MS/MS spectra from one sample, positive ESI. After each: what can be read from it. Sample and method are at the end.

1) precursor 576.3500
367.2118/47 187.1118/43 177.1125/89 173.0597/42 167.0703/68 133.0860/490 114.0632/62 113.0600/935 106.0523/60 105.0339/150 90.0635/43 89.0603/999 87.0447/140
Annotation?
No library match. No formula scored well. Low-mass fragments fit 113.0600 C6H9O2+, 89.0603 C4H9O2+, 87.0447 C4H7O2+. Possible markers: 89.0603 (polyethylene glycol unit). Retention 13.4 min.

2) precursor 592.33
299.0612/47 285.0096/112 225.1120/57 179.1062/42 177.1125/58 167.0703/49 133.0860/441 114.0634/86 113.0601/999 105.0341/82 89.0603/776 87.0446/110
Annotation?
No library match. No formula scored well. Low-mass fragments fit 113.0601 C6H9O2+, 89.0603 C4H9O2+, 87.0446 C4H7O2+. Possible markers: 89.0603 (polyethylene glycol unit). Retention 13.4 min.

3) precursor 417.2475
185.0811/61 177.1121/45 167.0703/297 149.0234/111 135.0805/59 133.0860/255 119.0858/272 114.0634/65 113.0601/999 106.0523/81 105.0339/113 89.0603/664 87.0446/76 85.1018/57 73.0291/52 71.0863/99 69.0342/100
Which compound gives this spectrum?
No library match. No formula scored well. Low-mass fragments fit 119.0858 C9H11+, 113.0601 C6H9O2+, 89.0603 C4H9O2+, 87.0446 C4H7O2+, 85.1018 C6H13+, 73.0291 C3H5O2+, 71.0863 C5H11+, 69.0342 C4H5O+. Possible markers: 89.0603 (polyethylene glycol unit). Retention 13.5 min.

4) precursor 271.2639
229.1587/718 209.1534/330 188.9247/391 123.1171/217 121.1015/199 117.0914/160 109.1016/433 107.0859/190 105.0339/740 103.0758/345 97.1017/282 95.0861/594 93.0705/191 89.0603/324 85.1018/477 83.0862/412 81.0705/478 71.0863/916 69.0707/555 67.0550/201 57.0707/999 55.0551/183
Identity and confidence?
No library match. No formula scored well. Low-mass fragments fit 117.0914 C6H13O2+, 103.0758 C5H11O2+, 97.1017 C7H13+, 89.0603 C4H9O2+, 85.1018 C6H13+, 83.0862 C6H11+, 71.0863 C5H11+, 69.0707 C5H9+, 67.0550 C5H7+, 57.0707 C4H9+, 55.0551 C4H7+. Possible markers: 89.0603 (polyethylene glycol unit). Retention 13.6 min.

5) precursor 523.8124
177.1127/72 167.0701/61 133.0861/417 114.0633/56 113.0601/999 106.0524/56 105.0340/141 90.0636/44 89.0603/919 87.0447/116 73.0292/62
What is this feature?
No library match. No formula scored well. Low-mass fragments fit 113.0601 C6H9O2+, 89.0603 C4H9O2+, 87.0447 C4H7O2+, 73.0292 C3H5O2+. Possible markers: 89.0603 (polyethylene glycol unit). Retention 13.4 min.

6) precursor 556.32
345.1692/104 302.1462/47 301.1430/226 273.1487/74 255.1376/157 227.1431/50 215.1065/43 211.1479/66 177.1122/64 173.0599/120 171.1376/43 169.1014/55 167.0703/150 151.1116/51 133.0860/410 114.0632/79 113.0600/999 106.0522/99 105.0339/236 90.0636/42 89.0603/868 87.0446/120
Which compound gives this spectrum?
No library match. No formula scored well. Low-mass fragments fit 169.1014 C13H13+, 113.0600 C6H9O2+, 89.0603 C4H9O2+, 87.0446 C4H7O2+. Possible markers: 89.0603 (polyethylene glycol unit). Retention 13.7 min.

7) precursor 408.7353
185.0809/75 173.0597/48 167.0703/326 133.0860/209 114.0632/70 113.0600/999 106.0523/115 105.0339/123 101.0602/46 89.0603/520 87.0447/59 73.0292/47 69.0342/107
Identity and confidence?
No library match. No formula scored well. Low-mass fragments fit 113.0600 C6H9O2+, 89.0603 C4H9O2+, 87.0447 C4H7O2+, 69.0342 C4H5O+. Possible markers: 89.0603 (polyethylene glycol unit). Retention 13.5 min.

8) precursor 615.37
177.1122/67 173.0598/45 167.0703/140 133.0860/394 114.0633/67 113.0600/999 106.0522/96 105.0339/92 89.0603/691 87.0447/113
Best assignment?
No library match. No formula scored well. Low-mass fragments fit 113.0600 C6H9O2+, 89.0603 C4H9O2+, 87.0447 C4H7O2+. Possible markers: 89.0603 (polyethylene glycol unit). Retention 13.6 min.

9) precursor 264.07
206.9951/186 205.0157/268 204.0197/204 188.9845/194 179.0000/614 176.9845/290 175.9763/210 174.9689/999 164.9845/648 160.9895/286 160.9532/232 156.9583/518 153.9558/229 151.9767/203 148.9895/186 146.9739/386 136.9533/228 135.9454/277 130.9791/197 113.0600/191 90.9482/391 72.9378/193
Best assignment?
Reads as iron adduct ion (FeC7H20N4OS+). Retention 13.6 min.

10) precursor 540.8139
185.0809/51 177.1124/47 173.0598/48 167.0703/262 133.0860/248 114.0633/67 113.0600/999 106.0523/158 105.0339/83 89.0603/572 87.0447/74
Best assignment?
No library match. No formula scored well. Low-mass fragments fit 113.0600 C6H9O2+, 89.0603 C4H9O2+, 87.0447 C4H7O2+. Possible markers: 89.0603 (polyethylene glycol unit). Retention 13.5 min.

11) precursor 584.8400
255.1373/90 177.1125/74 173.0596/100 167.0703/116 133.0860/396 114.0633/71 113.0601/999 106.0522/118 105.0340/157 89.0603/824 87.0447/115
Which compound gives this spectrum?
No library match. No formula scored well. Low-mass fragments fit 113.0601 C6H9O2+, 89.0603 C4H9O2+, 87.0447 C4H7O2+. Possible markers: 89.0603 (polyethylene glycol unit). Retention 13.5 min.

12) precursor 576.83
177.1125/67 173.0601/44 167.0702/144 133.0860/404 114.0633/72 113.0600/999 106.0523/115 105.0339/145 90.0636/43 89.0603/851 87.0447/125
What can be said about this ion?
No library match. No formula scored well. Low-mass fragments fit 113.0600 C6H9O2+, 89.0603 C4H9O2+, 87.0447 C4H7O2+. Possible markers: 89.0603 (polyethylene glycol unit). Retention 13.6 min.

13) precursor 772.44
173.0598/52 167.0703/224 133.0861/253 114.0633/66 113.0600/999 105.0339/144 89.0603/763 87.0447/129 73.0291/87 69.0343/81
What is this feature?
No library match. No formula scored well. Low-mass fragments fit 113.0600 C6H9O2+, 89.0603 C4H9O2+, 87.0447 C4H7O2+, 73.0291 C3H5O2+, 69.0343 C4H5O+. Possible markers: 89.0603 (polyethylene glycol unit). Retention 13.6 min.

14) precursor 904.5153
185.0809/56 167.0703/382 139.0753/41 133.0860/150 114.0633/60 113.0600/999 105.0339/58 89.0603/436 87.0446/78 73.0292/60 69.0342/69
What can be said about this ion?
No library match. No formula scored well. Low-mass fragments fit 113.0600 C6H9O2+, 89.0603 C4H9O2+, 87.0446 C4H7O2+, 73.0292 C3H5O2+, 69.0342 C4H5O+. Possible markers: 89.0603 (polyethylene glycol unit). Retention 13.6 min.

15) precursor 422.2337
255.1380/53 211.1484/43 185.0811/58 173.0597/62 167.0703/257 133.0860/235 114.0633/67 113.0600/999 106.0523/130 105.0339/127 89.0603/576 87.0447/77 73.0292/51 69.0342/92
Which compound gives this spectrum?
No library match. No formula scored well. Low-mass fragments fit 113.0600 C6H9O2+, 89.0603 C4H9O2+, 87.0447 C4H7O2+, 73.0292 C3H5O2+, 69.0342 C4H5O+. Possible markers: 89.0603 (polyethylene glycol unit). Retention 13.6 min.

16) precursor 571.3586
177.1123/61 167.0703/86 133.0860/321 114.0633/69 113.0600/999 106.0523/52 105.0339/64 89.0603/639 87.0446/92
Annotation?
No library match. No formula scored well. Low-mass fragments fit 113.0600 C6H9O2+, 89.0603 C4H9O2+, 87.0446 C4H7O2+. Possible markers: 89.0603 (polyethylene glycol unit). Retention 13.4 min.

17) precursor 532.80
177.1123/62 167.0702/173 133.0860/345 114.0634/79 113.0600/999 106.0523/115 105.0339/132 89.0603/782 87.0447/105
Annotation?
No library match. No formula scored well. Low-mass fragments fit 113.0600 C6H9O2+, 89.0603 C4H9O2+, 87.0447 C4H7O2+. Possible markers: 89.0603 (polyethylene glycol unit). Retention 13.5 min.

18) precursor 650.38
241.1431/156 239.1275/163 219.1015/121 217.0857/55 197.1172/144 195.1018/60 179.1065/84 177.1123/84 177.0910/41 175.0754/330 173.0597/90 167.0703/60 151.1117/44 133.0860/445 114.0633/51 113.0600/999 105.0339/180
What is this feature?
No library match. No formula scored well. Low-mass fragments fit 113.0600 C6H9O2+. Retention 13.5 min.

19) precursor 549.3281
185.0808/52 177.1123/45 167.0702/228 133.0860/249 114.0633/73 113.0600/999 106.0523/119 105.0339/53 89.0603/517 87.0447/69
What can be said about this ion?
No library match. No formula scored well. Low-mass fragments fit 113.0600 C6H9O2+, 89.0603 C4H9O2+, 87.0447 C4H7O2+. Possible markers: 89.0603 (polyethylene glycol unit). Retention 13.6 min.

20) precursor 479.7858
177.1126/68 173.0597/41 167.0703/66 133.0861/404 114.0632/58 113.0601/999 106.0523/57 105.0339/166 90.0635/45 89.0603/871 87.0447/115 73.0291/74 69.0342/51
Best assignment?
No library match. No formula scored well. Low-mass fragments fit 113.0601 C6H9O2+, 89.0603 C4H9O2+, 87.0447 C4H7O2+, 73.0291 C3H5O2+, 69.0342 C4H5O+. Possible markers: 89.0603 (polyethylene glycol unit). Retention 13.4 min.

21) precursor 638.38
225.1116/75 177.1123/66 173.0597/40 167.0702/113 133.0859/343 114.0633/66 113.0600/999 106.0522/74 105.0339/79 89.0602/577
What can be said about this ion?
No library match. No formula scored well. Low-mass fragments fit 113.0600 C6H9O2+, 89.0602 C4H9O2+. Possible markers: 89.0602 (polyethylene glycol unit). Retention 13.6 min.

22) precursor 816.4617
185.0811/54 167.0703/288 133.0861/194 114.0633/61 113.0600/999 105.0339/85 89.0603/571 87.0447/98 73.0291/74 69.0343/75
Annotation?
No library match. No formula scored well. Low-mass fragments fit 113.0600 C6H9O2+, 89.0603 C4H9O2+, 87.0447 C4H7O2+, 73.0291 C3H5O2+, 69.0343 C4H5O+. Possible markers: 89.0603 (polyethylene glycol unit). Retention 13.5 min.

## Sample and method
Source: Theonella swinhoei
Instrument: Q Exactive
Preparation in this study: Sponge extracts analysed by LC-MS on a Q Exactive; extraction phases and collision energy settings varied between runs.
Study: Theonella swinhoei (white chemotype)
Repository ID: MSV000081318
